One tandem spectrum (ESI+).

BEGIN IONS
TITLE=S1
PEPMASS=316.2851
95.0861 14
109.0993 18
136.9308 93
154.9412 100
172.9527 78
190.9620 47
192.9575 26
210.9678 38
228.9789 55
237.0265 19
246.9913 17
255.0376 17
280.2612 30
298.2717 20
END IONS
Ion formula probably C18H38NO3+. This scan alone may not settle the call. Some main peaks are unassigned, so the spectrum may be mixed. Elutes at 376 s.

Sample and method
Source given for the study: food metagenome
Mass spectrometer: maXis
Study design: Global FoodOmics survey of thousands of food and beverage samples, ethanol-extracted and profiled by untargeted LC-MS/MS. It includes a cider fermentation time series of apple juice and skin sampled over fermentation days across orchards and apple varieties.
Extract: ethanol-water
Material: food
Method: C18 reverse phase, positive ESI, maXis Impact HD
Study: GFOP - Food - Plate1-26;28
